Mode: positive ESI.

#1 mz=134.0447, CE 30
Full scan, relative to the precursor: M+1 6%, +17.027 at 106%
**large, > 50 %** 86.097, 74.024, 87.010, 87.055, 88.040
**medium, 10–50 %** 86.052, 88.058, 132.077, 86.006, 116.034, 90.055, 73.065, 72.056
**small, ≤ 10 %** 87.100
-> Best ion formula, uncertain: C4H8NO4+. The call may need more than this one scan. Much of the strong signal is not assigned to this ion. Retention 9.6 min.

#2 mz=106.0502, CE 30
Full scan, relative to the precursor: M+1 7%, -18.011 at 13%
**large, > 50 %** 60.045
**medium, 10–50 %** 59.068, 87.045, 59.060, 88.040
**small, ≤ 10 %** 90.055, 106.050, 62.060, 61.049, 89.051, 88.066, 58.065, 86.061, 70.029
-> [M+H]+ of C3H7NO3; best candidate, uncertain: SERINE, NC(CO)C(=O)O. The call may need more than this one scan. Retention 9.7 min.
Candidates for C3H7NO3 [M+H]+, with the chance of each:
- SERINE, NC(CO)C(=O)O 0.51
- other 0.49
Peak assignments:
- 60.045 C2H6NO+ loss of CH2O2
- 62.060 C2H8NO+ loss of CO2
- 88.040 C3H6NO2+ loss of H2O
- 106.050 C3H8NO3+ precursor

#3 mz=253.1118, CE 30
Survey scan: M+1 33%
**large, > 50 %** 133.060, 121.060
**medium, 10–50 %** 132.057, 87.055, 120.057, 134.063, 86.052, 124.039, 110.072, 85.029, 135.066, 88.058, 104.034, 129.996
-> Small ions: 135.066 C6H7N4+, 110.072 C5H8N3+, 104.034 C3H6NO3+, 87.055 C3H7N2O+. Retention 9.7 min.

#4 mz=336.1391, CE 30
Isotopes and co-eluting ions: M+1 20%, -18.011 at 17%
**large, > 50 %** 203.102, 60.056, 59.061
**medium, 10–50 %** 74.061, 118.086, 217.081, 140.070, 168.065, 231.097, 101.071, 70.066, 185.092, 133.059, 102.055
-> Losses from the precursor: C8H13NO5 to 133.059. Small ions: 140.070 C7H10NO2+, 118.086 C5H12NO2+, 102.055 C4H8NO2+, 101.071 C4H9N2O+, 74.061 C3H8NO+, 70.066 C4H8N+. Retention 9.8 min.

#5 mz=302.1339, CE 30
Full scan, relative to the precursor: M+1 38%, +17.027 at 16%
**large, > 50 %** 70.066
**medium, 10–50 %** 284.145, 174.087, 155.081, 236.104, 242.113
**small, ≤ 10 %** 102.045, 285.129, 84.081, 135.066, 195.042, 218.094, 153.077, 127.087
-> Losses from the precursor: C2H4O2 to 242.113. Small ions: 174.087 C6H12N3O3+, 153.077 C6H9N4O+, 135.066 C6H7N4+, 127.087 C6H11N2O+, 84.081 C5H10N+, 70.066 C4H8N+. Retention 9.7 min.

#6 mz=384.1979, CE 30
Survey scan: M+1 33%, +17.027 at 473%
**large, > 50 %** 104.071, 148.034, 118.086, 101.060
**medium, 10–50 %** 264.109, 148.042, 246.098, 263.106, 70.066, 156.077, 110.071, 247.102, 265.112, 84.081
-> Small ions: 156.077 C6H10N3O2+, 118.086 C5H12NO2+, 110.071 C5H8N3+, 104.071 C4H10NO2+, 101.060 C5H9O2+, 84.081 C5H10N+, 70.066 C4H8N+. Retention 9.7 min.

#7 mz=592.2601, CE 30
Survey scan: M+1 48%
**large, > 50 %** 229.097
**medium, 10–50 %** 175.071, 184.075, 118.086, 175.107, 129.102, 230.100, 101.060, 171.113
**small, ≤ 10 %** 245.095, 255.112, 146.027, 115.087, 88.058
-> Small ions: 129.102 C6H13N2O+, 118.086 C5H12NO2+, 115.087 C5H11N2O+, 101.060 C5H9O2+. Formula candidates: C27H38N5O10+ (score 0.08, explains 89%). Retention 9.5 min.

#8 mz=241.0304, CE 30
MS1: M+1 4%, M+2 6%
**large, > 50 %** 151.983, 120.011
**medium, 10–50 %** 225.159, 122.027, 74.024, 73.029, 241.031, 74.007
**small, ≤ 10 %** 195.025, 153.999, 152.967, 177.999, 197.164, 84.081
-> [M+H]+ of C6H12N2O4S2; probably Cystine, NC(CSSCC(N)C(=O)O)C(=O)O or a near isomer. Retention 9.7 min.
Candidates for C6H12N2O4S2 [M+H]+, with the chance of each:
- Cystine, NC(CSSCC(N)C(=O)O)C(=O)O 0.37
- other 0.63
Peak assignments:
- 73.029 C3H5O2+ loss of C3H8N2O2S2
- 74.007 C2H4NS+ loss of C4H9NO4S
- 74.024 C2H4NO2+ loss of C4H9NO2S2
- 84.081 C5H10N+ loss of CH3NO4S2
- 120.011 C3H6NO2S+ loss of C3H7NO2S
- 122.027 C3H8NO2S+ loss of C3H5NO2S
- 151.983 C3H6NO2S2+ loss of C3H7NO2
- 152.967 C3H5O3S2+ loss of C3H8N2O
- 153.999 C3H8NO2S2+ loss of C3H5NO2
- 177.999 C5H8NO2S2+ loss of CH5NO2
- 195.025 C5H11N2O2S2+ loss of CH2O2
- 241.031 C6H13N2O4S2+ precursor

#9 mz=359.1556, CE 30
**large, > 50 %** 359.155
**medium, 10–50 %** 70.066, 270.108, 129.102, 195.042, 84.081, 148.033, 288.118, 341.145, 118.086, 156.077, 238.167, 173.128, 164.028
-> Best ion formula, uncertain: C14H23N4O7+. The call may need more than this one scan. Retention 9.5 min.
Candidates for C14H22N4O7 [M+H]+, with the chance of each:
- Pro-Glu-Asn, NC(=O)CC(NC(=O)C(CCC(=O)O)NC(=O)C1CCCN1)C(=O)O 0.44
- other 0.56
Peak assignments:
- 70.066 C4H8N+
- 84.081 C5H10N+
- 118.086 C5H12NO2+
- 129.102 C6H13N2O+
- 156.077 C6H10N3O2+
- 173.128 C8H17N2O2+ loss of C6H6N2O5
- 238.167 C13H22N2O2+•
- 270.108 C11H16N3O5+ loss of C3H7NO2
- 288.118 C11H18N3O6+ loss of C3H5NO
- 341.145 C14H21N4O6+ loss of H2O
- 359.155 C14H23N4O7+ precursor

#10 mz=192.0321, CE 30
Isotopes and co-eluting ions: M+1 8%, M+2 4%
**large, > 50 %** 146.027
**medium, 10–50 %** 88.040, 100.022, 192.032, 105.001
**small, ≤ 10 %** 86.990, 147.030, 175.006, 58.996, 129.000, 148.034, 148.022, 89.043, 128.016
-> [M+H]+ of C6H9NO4S; best candidate, uncertain: 2-methyl-1,3-thiazolidine-2,4-dicarboxylic acid, CC1(C(=O)O)NC(C(=O)O)CS1. Likely class: Carboxylic acids and derivatives. Retention 9.7 min.
Candidates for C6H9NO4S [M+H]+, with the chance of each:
- 2-methyl-1,3-thiazolidine-2,4-dicarboxylic acid, CC1(C(=O)O)NC(C(=O)O)CS1 0.50
- 2-(carboxymethyl)-1,3-thiazolidine-4-carboxylic acid, O=C(O)CC1NC(C(=O)O)CS1 0.08
- 2-methyl-1,3-thiazolidine-2,5-dicarboxylic acid, CC1(C(=O)O)NCC(C(=O)O)S1 0.05
- thiomorpholine-3,5-dicarboxylic acid, O=C(O)C1CSCC(C(=O)O)N1 0.04
- other 0.33
Peak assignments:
- 86.990 C3H3OS+ loss of C3H7NO3
- 88.040 C3H6NO2+ loss of C3H4O2S
- 100.022 C4H6NS+ loss of C2H4O4
- 105.001 C3H5O2S+ loss of C3H5NO2
- 146.027 C5H8NO2S+ loss of CH2O2
- 192.032 C6H10NO4S+ precursor

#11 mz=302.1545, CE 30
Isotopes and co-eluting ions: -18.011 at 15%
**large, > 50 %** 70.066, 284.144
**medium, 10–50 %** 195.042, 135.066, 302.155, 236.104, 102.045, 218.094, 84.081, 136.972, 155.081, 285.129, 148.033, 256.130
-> Losses from the precursor: NH3 to 285.129, H2O to 284.144. Small ions: 84.081 C5H10N+, 70.066 C4H8N+. Retention 9.5 min.

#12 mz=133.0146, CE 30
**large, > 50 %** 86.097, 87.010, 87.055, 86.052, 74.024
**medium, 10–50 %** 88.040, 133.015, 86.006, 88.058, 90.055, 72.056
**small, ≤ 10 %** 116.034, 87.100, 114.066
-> Losses from the precursor: CH2O2 to 87.010. Retention 9.6 min.

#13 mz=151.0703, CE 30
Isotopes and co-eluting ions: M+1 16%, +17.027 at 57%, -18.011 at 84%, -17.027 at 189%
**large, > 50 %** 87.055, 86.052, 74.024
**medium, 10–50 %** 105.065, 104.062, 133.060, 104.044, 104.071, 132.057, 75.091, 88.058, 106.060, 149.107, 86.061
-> Losses from the precursor: H2O to 133.060, CH2O2 to 105.065, CH2O2 + H2O to 87.055. Small ions: 105.065 C3H9N2O2+, 104.071 C4H10NO2+, 87.055 C3H7N2O+, 86.061 C4H8NO+, 75.091 C3H11N2+, 74.024 C2H4NO2+. Retention 9.8 min.

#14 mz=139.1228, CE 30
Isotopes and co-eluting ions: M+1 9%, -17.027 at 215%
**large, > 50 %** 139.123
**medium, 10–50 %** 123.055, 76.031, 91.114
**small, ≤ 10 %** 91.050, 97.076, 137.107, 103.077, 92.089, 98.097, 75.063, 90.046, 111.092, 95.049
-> Best ion formula, uncertain: C8H15N2+. Retention 9.5 min.

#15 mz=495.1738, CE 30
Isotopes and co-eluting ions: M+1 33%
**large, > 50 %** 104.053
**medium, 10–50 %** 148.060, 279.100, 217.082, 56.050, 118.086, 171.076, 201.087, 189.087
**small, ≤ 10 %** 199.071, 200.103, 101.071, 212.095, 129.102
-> Small ions: 171.076 C7H11N2O3+, 129.102 C6H13N2O+, 118.086 C5H12NO2+, 101.071 C4H9N2O+. Retention 9.8 min.

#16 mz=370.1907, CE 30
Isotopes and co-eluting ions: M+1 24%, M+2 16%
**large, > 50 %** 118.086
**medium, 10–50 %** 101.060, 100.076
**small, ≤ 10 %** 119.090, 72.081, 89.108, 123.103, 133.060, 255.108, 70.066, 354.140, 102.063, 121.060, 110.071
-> Small ions: 118.086 C5H12NO2+, 101.060 C5H9O2+, 100.076 C5H10NO+. Retention 9.7 min.

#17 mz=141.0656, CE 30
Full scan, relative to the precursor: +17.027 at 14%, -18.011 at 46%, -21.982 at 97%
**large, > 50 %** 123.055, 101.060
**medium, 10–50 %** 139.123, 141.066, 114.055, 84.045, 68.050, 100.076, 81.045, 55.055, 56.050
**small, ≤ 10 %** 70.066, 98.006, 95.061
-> C6H9N2O2+; most likely C6H8N2O2 as [M+H]+. No structure assigned. Retention 9.5 min.
Candidates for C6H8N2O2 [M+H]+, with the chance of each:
- imidazole propionate, O=C(O)CCc1c[nH]cn1 0.18
- other 0.82
Peak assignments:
- 55.055 C4H7+ loss of C2H2N2O2
- 56.050 C3H6N+ loss of C3H3NO2
- 68.050 C4H6N+ loss of C2H3NO2
- 70.066 C4H8N+ loss of C2HNO2
- 81.045 C4H5N2+ loss of C2H4O2
- 84.045 C4H6NO+ loss of C2H3NO
- 95.061 C5H7N2+ loss of CH2O2
- 101.060 C5H9O2+ loss of CN2
- 114.055 C5H8NO2+ loss of HCN
- 123.055 C6H7N2O+ loss of H2O
- 141.066 C6H9N2O2+ precursor

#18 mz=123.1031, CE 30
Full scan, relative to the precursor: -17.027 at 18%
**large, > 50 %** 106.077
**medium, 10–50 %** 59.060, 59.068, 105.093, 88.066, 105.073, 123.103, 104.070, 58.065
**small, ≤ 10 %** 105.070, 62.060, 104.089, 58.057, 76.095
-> Losses from the precursor: NH3 to 106.077, H2O to 105.093, H2O + NH3 to 88.066. Small ions: 58.065 C3H8N+. Retention 9.6 min.

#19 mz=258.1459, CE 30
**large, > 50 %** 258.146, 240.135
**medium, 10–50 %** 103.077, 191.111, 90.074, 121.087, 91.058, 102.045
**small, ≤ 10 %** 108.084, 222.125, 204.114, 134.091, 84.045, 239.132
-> Losses from the precursor: H2O to 240.135, 2 H2O to 222.125, 3 H2O to 204.114. Small ions: 84.045 C4H6NO+. Retention 9.6 min.

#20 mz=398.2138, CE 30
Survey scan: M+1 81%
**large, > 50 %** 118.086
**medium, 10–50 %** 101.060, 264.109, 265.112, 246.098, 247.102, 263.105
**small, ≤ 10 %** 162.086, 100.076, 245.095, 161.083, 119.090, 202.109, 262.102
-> Small ions: 118.086 C5H12NO2+, 101.060 C5H9O2+, 100.076 C5H10NO+. Retention 9.8 min.

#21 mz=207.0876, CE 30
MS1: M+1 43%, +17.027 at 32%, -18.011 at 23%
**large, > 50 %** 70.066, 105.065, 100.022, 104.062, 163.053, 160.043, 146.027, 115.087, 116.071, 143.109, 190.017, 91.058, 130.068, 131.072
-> Small ions: 115.087 C5H11N2O+, 105.065 C3H9N2O2+. Retention 9.5 min.

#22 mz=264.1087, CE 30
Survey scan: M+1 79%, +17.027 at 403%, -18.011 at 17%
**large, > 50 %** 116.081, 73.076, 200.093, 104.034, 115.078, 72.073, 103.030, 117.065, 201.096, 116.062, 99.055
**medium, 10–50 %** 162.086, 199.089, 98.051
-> Losses from the precursor: CH2O2 + H2O to 200.093. Small ions: 104.034 C3H6NO3+, 99.055 C4H7N2O+, 73.076 C3H9N2+. Retention 9.8 min.

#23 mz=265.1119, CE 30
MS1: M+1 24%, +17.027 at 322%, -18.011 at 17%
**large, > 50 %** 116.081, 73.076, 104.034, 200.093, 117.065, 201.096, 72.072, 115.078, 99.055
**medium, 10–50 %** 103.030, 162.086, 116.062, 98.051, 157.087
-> Losses from the precursor: CH2O2 + H2O to 201.096. Small ions: 99.055 C4H7N2O+, 73.076 C3H9N2+. Retention 9.7 min.

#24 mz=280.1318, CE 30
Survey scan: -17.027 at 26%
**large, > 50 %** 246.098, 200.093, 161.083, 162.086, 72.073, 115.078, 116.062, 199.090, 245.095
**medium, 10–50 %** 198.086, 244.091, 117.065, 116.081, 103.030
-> Losses from the precursor: H2O + NH3 to 245.095. Retention 9.9 min.

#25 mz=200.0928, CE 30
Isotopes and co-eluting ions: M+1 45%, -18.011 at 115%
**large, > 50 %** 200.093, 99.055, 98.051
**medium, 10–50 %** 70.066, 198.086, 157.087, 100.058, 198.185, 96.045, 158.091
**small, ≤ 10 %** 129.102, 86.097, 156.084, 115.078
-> Losses from the precursor: HNCO to 157.087. Small ions: 96.045 C5H6NO+, 86.097 C5H12N+, 70.066 C4H8N+. Retention 9.7 min.

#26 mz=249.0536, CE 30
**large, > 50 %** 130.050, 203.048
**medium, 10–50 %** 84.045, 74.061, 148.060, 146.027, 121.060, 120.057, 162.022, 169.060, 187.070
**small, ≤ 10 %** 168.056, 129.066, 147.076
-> Best ion formula, uncertain: C8H13N2O5S+. Likely class: Carboxylic acids and derivatives. The spectrum may be mixed. Retention 9.5 min.
Peak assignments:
- 74.061 C3H8NO+ loss of C5H5NO4S
- 84.045 C4H6NO+ loss of C4H7NO4S
- 120.057 C8H8O+•
- 121.060 C3H9N2O3+ loss of C5H4O2S
- 129.066 C5H9N2O2+ loss of C3H4O3S
- 130.050 C5H8NO3+ loss of C3H5NO2S
- 146.027 C5H8NO2S+ loss of C3H5NO3
- 147.076 C5H11N2O3+ loss of C3H2O2S
- 148.060 C5H10NO4+ loss of C3H3NOS
- 162.022 C5H8NO3S+ loss of C3H5NO2
- 203.048 C7H11N2O3S+ loss of CH2O2

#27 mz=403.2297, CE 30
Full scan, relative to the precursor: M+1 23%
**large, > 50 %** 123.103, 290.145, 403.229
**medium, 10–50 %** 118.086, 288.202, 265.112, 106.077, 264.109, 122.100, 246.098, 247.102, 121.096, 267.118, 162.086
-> Best ion formula, uncertain: C16H31N6O6+. The call may need more than this one scan. Retention 9.8 min.
Peak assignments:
- 118.086 C5H12NO2+
- 121.096 C4H13N2O2+
- 246.098 C10H16NO6+ loss of C6H15N5
- 288.202 C12H26N5O3+ loss of C4H5NO3
- 290.145 C10H20N5O5+ loss of C6H11NO
- 403.229 C16H31N6O6+ precursor

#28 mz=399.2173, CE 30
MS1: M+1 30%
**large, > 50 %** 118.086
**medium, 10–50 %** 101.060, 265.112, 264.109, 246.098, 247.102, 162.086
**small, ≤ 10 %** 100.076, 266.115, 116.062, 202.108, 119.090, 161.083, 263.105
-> Small ions: 118.086 C5H12NO2+, 101.060 C5H9O2+, 100.076 C5H10NO+. Retention 9.5 min.

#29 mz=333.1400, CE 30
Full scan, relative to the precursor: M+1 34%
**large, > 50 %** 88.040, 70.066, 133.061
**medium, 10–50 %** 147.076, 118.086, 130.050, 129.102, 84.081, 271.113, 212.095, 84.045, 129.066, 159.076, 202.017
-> Small ions: 159.076 C6H11N2O3+, 147.076 C5H11N2O3+, 130.050 C5H8NO3+, 129.102 C6H13N2O+, 129.066 C5H9N2O2+, 118.086 C5H12NO2+, 88.040 C3H6NO2+, 84.081 C5H10N+, 84.045 C4H6NO+, 70.066 C4H8N+. Retention 9.6 min.

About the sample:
Source: Mus musculus gut microbiota
MS platform: Thermo Q Exactive Orbitrap
Study design: Fecal microbiota from mice were cultured anaerobically with 13C-labelled inulin or 13C-cellulose to trace fiber-derived metabolites. The design pairs each mouse sample across the two fibers, and the culture medium was analysed by stable isotope-resolved metabolomics.
Sample metadata: method: HILIC positive mode; treatment: 13C-inulin; material: culture medium of fecal microbiota; time: 24 h; dose: 4 g/L
Data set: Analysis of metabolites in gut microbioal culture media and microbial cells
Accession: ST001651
